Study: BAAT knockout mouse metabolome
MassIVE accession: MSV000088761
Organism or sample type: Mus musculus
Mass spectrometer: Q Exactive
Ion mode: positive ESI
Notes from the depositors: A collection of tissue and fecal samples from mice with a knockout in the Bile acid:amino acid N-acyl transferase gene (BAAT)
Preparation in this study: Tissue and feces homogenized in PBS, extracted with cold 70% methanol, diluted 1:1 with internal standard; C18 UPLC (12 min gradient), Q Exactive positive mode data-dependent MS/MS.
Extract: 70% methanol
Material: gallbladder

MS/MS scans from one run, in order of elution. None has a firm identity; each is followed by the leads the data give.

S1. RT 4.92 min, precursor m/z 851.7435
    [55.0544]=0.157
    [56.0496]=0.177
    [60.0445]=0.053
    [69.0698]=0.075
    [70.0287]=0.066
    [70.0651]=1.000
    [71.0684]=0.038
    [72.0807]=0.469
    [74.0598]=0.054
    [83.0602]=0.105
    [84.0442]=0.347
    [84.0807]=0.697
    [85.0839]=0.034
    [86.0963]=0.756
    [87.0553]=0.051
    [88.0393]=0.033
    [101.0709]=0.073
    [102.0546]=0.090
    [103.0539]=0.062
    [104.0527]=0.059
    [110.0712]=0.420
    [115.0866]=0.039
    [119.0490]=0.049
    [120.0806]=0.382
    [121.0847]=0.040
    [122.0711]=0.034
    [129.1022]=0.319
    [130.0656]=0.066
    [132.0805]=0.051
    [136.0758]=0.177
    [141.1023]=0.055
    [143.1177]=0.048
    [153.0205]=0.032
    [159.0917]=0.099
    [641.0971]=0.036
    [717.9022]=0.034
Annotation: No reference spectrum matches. Formula: undetermined. Small ions: 159.0917 C10H11N2+, 141.1023 C7H13N2O+, 136.0758 C8H10NO+, 132.0805 C9H10N+, 130.0656 C9H8N+, 129.1022 C6H13N2O+, 120.0806 C8H10N+, 110.0712 C5H8N3+, 103.0539 C8H7+, 102.0546 C4H8NO2+, 101.0709 C4H9N2O+, 87.0553 C3H7N2O+, 86.0963 C5H12N+, 84.0807 C5H10N+, 84.0442 C4H6NO+, 83.0602 C4H7N2+, 74.0598 C3H8NO+, 72.0807 C4H10N+, 70.0651 C4H8N+, 70.0287 C3H4NO+, 69.0698 C5H9+, 60.0445 C2H6NO+, 56.0496 C3H6N+, 55.0544 C4H7+. Often a marker: 136.0758 (tyrosine immonium), 120.0806 (phenylalanine immonium), 110.0712 (histidine immonium); isomers are possible.

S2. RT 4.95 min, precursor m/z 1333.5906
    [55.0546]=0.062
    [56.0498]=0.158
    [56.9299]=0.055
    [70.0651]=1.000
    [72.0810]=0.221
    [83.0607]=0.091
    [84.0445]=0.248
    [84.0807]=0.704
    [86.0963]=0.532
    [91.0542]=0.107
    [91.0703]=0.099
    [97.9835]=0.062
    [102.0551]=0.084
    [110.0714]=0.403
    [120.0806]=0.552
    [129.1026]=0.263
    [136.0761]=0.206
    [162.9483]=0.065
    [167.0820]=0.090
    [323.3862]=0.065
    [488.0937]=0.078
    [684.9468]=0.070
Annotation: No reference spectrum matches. Formula: undetermined. Small ions: 136.0761 C8H10NO+, 129.1026 C6H13N2O+, 120.0806 C8H10N+, 110.0714 C5H8N3+, 102.0551 C4H8NO2+, 91.0542 C7H7+, 86.0963 C5H12N+, 84.0807 C5H10N+, 84.0445 C4H6NO+, 83.0607 C4H7N2+, 72.0810 C4H10N+, 70.0651 C4H8N+, 56.0498 C3H6N+, 55.0546 C4H7+. Often a marker: 136.0761 (tyrosine immonium), 120.0806 (phenylalanine immonium), 110.0714 (histidine immonium); isomers are possible.

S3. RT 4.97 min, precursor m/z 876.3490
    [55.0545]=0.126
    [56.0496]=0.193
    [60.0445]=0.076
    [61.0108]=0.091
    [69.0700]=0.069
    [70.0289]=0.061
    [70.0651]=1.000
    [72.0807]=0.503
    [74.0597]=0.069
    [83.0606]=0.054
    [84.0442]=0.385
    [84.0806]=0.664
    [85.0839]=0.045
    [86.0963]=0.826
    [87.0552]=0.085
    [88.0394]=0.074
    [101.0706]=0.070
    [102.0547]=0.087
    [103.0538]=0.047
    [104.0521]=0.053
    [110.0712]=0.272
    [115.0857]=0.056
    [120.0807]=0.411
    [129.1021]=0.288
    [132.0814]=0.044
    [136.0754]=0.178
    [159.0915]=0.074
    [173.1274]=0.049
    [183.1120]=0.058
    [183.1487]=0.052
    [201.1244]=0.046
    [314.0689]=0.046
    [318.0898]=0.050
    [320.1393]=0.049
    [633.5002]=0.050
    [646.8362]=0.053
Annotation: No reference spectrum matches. Formula: undetermined. Small ions: 159.0915 C10H11N2+, 136.0754 C8H10NO+, 129.1021 C6H13N2O+, 120.0807 C8H10N+, 110.0712 C5H8N3+, 102.0547 C4H8NO2+, 101.0706 C4H9N2O+, 88.0394 C3H6NO2+, 87.0552 C3H7N2O+, 86.0963 C5H12N+, 84.0806 C5H10N+, 84.0442 C4H6NO+, 83.0606 C4H7N2+, 74.0597 C3H8NO+, 72.0807 C4H10N+, 70.0651 C4H8N+, 70.0289 C3H4NO+, 69.0700 C5H9+, 60.0445 C2H6NO+, 56.0496 C3H6N+, 55.0545 C4H7+. Often a marker: 136.0754 (tyrosine immonium), 120.0807 (phenylalanine immonium), 110.0712 (histidine immonium); isomers are possible.

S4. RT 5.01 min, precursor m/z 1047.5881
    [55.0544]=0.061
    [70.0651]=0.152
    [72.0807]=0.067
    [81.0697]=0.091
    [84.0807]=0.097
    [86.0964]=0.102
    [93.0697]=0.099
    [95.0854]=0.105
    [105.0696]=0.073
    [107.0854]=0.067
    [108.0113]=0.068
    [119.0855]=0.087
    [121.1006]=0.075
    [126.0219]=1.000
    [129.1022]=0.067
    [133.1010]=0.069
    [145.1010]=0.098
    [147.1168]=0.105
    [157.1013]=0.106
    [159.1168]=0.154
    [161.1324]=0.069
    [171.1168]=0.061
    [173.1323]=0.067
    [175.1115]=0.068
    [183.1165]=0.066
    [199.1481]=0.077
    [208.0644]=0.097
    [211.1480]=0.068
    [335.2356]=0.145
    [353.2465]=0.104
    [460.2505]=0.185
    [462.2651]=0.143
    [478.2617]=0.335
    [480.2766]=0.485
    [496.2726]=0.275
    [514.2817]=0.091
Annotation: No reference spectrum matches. Formula: undetermined. Small ions: 173.1323 C13H17+, 171.1168 C13H15+, 161.1324 C12H17+, 159.1168 C12H15+, 157.1013 C12H13+, 147.1168 C11H15+, 145.1010 C11H13+, 129.1022 C6H13N2O+, 121.1006 C9H13+, 119.0855 C9H11+, 107.0854 C8H11+, 105.0696 C8H9+, 95.0854 C7H11+, 93.0697 C7H9+, 86.0964 C5H12N+, 84.0807 C5H10N+, 81.0697 C6H9+, 72.0807 C4H10N+, 70.0651 C4H8N+, 55.0544 C4H7+. Often a marker: 70.0651 (proline immonium); isomers are possible.

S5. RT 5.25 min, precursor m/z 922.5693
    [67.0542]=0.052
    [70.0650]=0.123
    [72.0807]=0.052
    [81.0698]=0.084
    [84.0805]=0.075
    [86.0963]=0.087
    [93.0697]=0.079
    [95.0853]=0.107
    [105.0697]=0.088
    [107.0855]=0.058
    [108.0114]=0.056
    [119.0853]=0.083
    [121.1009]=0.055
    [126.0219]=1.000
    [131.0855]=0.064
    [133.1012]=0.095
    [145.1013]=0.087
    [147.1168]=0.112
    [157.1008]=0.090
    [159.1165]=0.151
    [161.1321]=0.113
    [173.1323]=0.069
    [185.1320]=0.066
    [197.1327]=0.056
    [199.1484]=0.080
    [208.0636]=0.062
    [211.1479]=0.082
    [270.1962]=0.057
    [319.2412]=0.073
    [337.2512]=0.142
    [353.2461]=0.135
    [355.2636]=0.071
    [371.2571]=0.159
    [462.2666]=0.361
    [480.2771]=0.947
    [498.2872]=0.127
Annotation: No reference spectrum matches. Formula: undetermined. Small ions: 173.1323 C13H17+, 161.1321 C12H17+, 159.1165 C12H15+, 157.1008 C12H13+, 147.1168 C11H15+, 145.1013 C11H13+, 131.0855 C10H11+, 121.1009 C9H13+, 119.0853 C9H11+, 107.0855 C8H11+, 105.0697 C8H9+, 95.0853 C7H11+, 93.0697 C7H9+, 86.0963 C5H12N+, 84.0805 C5H10N+, 81.0698 C6H9+, 72.0807 C4H10N+, 70.0650 C4H8N+, 67.0542 C5H7+.

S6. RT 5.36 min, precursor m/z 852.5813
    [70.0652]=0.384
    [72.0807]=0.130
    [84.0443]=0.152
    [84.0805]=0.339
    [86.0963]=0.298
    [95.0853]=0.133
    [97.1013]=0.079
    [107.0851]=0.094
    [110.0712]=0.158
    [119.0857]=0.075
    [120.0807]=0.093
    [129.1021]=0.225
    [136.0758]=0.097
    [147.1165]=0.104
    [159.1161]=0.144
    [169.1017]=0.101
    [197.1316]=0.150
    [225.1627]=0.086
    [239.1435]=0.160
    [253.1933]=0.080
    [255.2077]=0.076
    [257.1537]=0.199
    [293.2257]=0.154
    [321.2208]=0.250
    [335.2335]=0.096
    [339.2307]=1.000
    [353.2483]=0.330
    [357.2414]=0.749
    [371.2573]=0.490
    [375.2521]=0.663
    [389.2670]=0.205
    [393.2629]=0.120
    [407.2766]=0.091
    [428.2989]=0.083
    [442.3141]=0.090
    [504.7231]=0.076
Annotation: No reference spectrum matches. Formula: undetermined. Small ions: 169.1017 C13H13+, 159.1161 C12H15+, 147.1165 C11H15+, 136.0758 C8H10NO+, 129.1021 C6H13N2O+, 120.0807 C8H10N+, 119.0857 C9H11+, 110.0712 C5H8N3+, 107.0851 C8H11+, 97.1013 C7H13+, 95.0853 C7H11+, 86.0963 C5H12N+, 84.0805 C5H10N+, 84.0443 C4H6NO+, 72.0807 C4H10N+, 70.0652 C4H8N+. Often a marker: 110.0712 (histidine immonium), 86.0963 (leucine or isoleucine immonium), 84.0805 (lysine or pipecolate immonium); isomers are possible.

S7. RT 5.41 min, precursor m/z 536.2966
    [67.0542]=0.094 "C5H7+"
    [81.0698]=0.178 "C6H9+"
    [93.0698]=0.159 "C7H9+"
    [95.0854]=0.162 "C7H11+"
    [105.0698]=0.193 "C8H9+"
    [107.0855]=0.150 "C8H11+"
    [119.0854]=0.155 "C9H11+"
    [121.1010]=0.101 "C9H13+"
    [126.0219]=1.000
    [128.0176]=0.326
    [131.0853]=0.107 "C10H11+"
    [133.1011]=0.113
    [143.0854]=0.103 "C11H11+"
    [145.1010]=0.183 "C11H13+"
    [147.1168]=0.132 "C11H15+"
    [157.1012]=0.138 "C12H13+"
    [159.1167]=0.242 "C12H15+"
    [161.1324]=0.128 "C12H17+"
    [171.1166]=0.107 "C13H15+"
    [173.1322]=0.092 "C13H17+"
    [185.1323]=0.154 "C14H17+"
    [197.1325]=0.097 "C15H17+"
    [199.1482]=0.095 "C15H19+"
    [236.0583]=0.175
    [253.1949]=0.085 "C19H25+"
    [319.2414]=0.228 "C24H31+"
    [337.2513]=0.084 "C24H33O+"
    [365.2832]=0.147 "C26H37O+"
    [393.2771]=0.090
    [411.2886]=0.255 "C27H39O3+"
    [464.2685]=0.116
    [482.2783]=0.263
    [483.2801]=0.139
    [500.2820]=0.247
    [518.2918]=0.235
    [536.3026]=0.214 "C30H43NNaO6+ precursor"
Annotation: Ion formula probably C30H43NNaO6+. Another ion of the same compound would help confirm this.

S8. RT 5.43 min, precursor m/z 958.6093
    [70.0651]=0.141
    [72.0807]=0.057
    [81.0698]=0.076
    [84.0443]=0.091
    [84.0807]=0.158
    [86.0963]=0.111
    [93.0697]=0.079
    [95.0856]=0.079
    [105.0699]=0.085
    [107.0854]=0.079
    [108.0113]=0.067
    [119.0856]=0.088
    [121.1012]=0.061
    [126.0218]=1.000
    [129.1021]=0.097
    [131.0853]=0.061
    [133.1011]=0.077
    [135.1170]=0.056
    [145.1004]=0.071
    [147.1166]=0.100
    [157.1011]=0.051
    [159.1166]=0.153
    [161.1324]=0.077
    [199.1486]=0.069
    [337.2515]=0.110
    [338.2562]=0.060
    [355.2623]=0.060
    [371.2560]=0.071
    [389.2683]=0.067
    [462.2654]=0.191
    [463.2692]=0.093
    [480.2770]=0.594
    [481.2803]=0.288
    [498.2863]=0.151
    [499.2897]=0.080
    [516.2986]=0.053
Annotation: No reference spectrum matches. Formula: undetermined. Small ions: 161.1324 C12H17+, 159.1166 C12H15+, 157.1011 C12H13+, 147.1166 C11H15+, 145.1004 C11H13+, 135.1170 C10H15+, 131.0853 C10H11+, 129.1021 C6H13N2O+, 121.1012 C9H13+, 119.0856 C9H11+, 107.0854 C8H11+, 105.0699 C8H9+, 95.0856 C7H11+, 93.0697 C7H9+, 86.0963 C5H12N+, 84.0807 C5H10N+, 84.0443 C4H6NO+, 81.0698 C6H9+, 72.0807 C4H10N+, 70.0651 C4H8N+. Often a marker: 84.0807 (lysine or pipecolate immonium); isomers are possible.

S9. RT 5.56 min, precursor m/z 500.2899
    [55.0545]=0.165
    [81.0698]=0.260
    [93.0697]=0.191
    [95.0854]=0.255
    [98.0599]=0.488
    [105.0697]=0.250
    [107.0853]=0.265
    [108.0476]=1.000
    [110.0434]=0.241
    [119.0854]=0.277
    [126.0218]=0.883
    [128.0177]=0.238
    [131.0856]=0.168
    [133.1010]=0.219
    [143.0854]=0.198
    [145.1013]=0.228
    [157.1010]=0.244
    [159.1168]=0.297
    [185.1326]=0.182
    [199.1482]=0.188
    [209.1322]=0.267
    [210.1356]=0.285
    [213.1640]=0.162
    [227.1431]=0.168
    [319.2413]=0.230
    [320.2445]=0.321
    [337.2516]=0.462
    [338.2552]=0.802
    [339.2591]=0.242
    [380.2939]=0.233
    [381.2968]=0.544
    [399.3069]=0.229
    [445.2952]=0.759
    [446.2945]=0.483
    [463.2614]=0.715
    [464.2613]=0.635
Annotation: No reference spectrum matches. Formula: undetermined. Small ions: 159.1168 C12H15+, 157.1010 C12H13+, 145.1013 C11H13+, 143.0854 C11H11+, 131.0856 C10H11+, 119.0854 C9H11+, 107.0853 C8H11+, 105.0697 C8H9+, 98.0599 C5H8NO+, 95.0854 C7H11+, 93.0697 C7H9+, 81.0698 C6H9+, 55.0545 C4H7+.

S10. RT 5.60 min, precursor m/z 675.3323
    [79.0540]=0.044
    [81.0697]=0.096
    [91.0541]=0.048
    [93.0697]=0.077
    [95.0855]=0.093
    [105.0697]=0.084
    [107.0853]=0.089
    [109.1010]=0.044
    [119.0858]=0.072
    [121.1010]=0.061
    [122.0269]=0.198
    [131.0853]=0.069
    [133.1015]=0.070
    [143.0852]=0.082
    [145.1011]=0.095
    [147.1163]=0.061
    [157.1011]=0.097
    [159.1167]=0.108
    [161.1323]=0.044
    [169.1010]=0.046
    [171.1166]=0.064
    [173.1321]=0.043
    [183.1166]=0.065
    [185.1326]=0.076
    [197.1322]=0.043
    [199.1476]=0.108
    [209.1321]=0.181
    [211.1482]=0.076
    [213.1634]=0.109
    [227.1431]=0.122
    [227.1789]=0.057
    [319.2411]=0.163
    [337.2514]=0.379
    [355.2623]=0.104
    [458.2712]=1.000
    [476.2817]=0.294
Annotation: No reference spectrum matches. Formula: undetermined. Small ions: 171.1166 C13H15+, 159.1167 C12H15+, 157.1011 C12H13+, 147.1163 C11H15+, 145.1011 C11H13+, 143.0852 C11H11+, 131.0853 C10H11+, 121.1010 C9H13+, 119.0858 C9H11+, 107.0853 C8H11+, 105.0697 C8H9+, 95.0855 C7H11+, 93.0697 C7H9+, 81.0697 C6H9+.

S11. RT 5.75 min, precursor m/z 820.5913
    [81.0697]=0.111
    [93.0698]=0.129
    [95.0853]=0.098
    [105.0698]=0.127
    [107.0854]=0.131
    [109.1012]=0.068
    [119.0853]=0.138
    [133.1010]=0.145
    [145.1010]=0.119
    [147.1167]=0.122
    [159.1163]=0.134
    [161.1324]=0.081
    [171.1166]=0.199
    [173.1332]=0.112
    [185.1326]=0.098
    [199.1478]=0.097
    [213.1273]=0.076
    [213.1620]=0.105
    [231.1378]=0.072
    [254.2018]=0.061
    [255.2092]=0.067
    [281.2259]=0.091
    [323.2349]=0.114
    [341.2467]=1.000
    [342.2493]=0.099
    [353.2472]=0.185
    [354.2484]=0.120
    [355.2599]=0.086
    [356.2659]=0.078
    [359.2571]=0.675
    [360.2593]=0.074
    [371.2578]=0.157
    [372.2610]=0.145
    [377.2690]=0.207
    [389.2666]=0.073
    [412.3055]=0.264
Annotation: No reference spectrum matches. Formula: undetermined. Small ions: 171.1166 C13H15+, 161.1324 C12H17+, 159.1163 C12H15+, 147.1167 C11H15+, 145.1010 C11H13+, 119.0853 C9H11+, 109.1012 C8H13+, 107.0854 C8H11+, 105.0698 C8H9+, 95.0853 C7H11+, 93.0698 C7H9+, 81.0697 C6H9+.

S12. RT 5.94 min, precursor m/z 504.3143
    [55.0545]=0.152 "C4H7+"
    [67.0543]=0.125 "C5H7+"
    [79.0539]=0.094 "C6H7+"
    [81.0698]=0.273 "C6H9+"
    [93.0697]=0.193 "C7H9+"
    [95.0854]=0.287 "C7H11+"
    [97.1011]=0.160 "C7H13+"
    [105.0697]=0.251 "C8H9+"
    [107.0854]=0.201 "C8H11+"
    [109.1010]=0.127 "C8H13+"
    [119.0855]=0.210 "C9H11+"
    [121.1012]=0.149 "C9H13+"
    [126.0218]=0.451 "C2H8NO3S+"
    [131.0856]=0.143 "C10H11+"
    [133.1010]=0.199
    [143.0854]=0.132 "C11H11+"
    [145.1010]=0.259 "C11H13+"
    [147.1168]=0.153 "C11H15+"
    [157.1009]=0.186 "C12H13+"
    [159.1167]=0.309 "C12H15+"
    [161.1324]=0.209 "C12H17+"
    [171.1168]=0.124 "C13H15+"
    [173.1324]=0.156 "C13H17+"
    [175.1478]=0.096 "C13H19+"
    [185.1323]=0.156 "C14H17+"
    [199.1481]=0.185 "C15H19+"
    [211.1481]=0.094 "C16H19+"
    [213.1633]=0.181 "C16H21+"
    [250.1098]=0.096 "C10H20NO4S+"
    [255.2102]=0.105 "C19H27+"
    [353.2462]=0.110 "C24H33O2+"
    [371.2575]=0.222 "C24H35O3+"
    [379.2985]=0.307 "C27H39O+"
    [424.3047]=0.109
    [450.2658]=0.100 "C25H40NO4S+ (loss of C4H6)"
    [504.3133]=1.000 "C29H46NO4S+ precursor"
Annotation: Ion formula probably C29H46NO4S+. Another ion of the same compound would help confirm this.

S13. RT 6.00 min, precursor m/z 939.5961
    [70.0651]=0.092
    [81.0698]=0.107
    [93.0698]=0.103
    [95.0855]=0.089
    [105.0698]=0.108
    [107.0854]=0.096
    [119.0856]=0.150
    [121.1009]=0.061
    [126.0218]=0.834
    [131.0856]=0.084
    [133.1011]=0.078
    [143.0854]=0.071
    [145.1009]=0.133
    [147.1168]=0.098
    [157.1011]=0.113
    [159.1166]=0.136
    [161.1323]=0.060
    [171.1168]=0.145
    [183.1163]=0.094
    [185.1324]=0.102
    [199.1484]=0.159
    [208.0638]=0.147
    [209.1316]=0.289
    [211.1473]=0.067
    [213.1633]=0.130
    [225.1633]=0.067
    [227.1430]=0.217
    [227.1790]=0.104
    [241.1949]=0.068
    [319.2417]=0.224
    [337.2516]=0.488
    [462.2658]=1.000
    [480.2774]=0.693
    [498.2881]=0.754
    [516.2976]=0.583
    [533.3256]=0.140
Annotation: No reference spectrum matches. Formula: undetermined. Small ions: 171.1168 C13H15+, 161.1323 C12H17+, 159.1166 C12H15+, 157.1011 C12H13+, 147.1168 C11H15+, 145.1009 C11H13+, 143.0854 C11H11+, 131.0856 C10H11+, 121.1009 C9H13+, 119.0856 C9H11+, 107.0854 C8H11+, 105.0698 C8H9+, 95.0855 C7H11+, 93.0698 C7H9+, 81.0698 C6H9+, 70.0651 C4H8N+.

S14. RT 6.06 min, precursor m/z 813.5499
    [79.0541]=0.048 "C6H7+"
    [81.0697]=0.058 "C6H9+"
    [91.0540]=0.036
    [93.0699]=0.053 "C7H9+"
    [95.0854]=0.035
    [105.0697]=0.094 "C8H9+"
    [107.0854]=0.126 "C8H11+"
    [119.0854]=0.071 "C9H11+"
    [121.1011]=0.047 "C9H13+"
    [131.0857]=0.061 "C10H11+"
    [133.1008]=0.048
    [135.1166]=0.033
    [143.0856]=0.083 "C11H11+"
    [145.1010]=0.175 "C11H13+"
    [146.1090]=0.048
    [147.1166]=0.180 "C11H15+"
    [157.1010]=0.072 "C12H13+"
    [159.1167]=0.110 "C12H15+"
    [161.1321]=0.061 "C12H17+"
    [171.1166]=0.062 "C13H15+"
    [173.1320]=0.055 "C13H17+"
    [183.1167]=0.031
    [185.1324]=0.036
    [197.1325]=0.047 "C15H17+"
    [199.1481]=0.043 "C15H19+"
    [213.1630]=0.036
    [239.1793]=0.039
    [245.1532]=0.033
    [253.1947]=0.535 "C19H25+"
    [254.2024]=0.109 "C19H26+•"
    [259.1681]=0.034
    [271.2052]=0.666 "C19H27O+"
    [272.2135]=0.050
    [307.2412]=0.034
    [353.2465]=0.310 "C24H33O2+"
    [371.2573]=1.000 "C24H35O3+"
Annotation: Ion formula probably C48H77O10+. Likely class: Steroids and steroid derivatives.

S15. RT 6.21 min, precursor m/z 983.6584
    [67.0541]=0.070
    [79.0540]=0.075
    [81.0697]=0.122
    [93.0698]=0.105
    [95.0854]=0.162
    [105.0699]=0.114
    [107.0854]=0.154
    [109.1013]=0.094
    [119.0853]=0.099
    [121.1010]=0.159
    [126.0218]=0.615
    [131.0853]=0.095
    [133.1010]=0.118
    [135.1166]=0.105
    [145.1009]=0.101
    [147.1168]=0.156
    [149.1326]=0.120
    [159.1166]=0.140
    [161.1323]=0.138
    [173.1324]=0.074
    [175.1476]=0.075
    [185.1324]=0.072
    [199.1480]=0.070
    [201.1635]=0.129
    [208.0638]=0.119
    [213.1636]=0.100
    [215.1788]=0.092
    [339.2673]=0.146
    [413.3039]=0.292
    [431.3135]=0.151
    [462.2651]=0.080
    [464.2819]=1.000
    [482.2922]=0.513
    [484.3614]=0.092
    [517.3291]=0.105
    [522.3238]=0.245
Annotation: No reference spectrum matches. Formula: undetermined. Small ions: 173.1324 C13H17+, 161.1323 C12H17+, 159.1166 C12H15+, 149.1326 C11H17+, 147.1168 C11H15+, 145.1009 C11H13+, 135.1166 C10H15+, 131.0853 C10H11+, 121.1010 C9H13+, 119.0853 C9H11+, 109.1013 C8H13+, 107.0854 C8H11+, 105.0699 C8H9+, 95.0854 C7H11+, 93.0698 C7H9+, 81.0697 C6H9+, 79.0540 C6H7+, 67.0541 C5H7+.

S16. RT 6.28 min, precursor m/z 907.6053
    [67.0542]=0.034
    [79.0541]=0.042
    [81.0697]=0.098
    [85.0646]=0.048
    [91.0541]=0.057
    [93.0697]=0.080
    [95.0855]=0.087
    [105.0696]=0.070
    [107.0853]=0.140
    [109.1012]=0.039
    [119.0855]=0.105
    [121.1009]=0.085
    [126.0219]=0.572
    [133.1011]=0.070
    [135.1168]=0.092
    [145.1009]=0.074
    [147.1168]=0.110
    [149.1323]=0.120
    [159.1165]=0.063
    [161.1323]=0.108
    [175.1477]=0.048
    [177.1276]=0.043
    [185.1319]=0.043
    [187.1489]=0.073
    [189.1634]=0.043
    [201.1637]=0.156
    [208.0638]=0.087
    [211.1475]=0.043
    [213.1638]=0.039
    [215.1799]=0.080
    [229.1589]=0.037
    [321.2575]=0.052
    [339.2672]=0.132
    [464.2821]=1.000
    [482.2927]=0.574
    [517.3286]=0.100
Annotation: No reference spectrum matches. Formula: undetermined. Small ions: 161.1323 C12H17+, 159.1165 C12H15+, 149.1323 C11H17+, 147.1168 C11H15+, 145.1009 C11H13+, 135.1168 C10H15+, 121.1009 C9H13+, 119.0855 C9H11+, 107.0853 C8H11+, 105.0696 C8H9+, 95.0855 C7H11+, 93.0697 C7H9+, 91.0541 C7H7+, 81.0697 C6H9+.
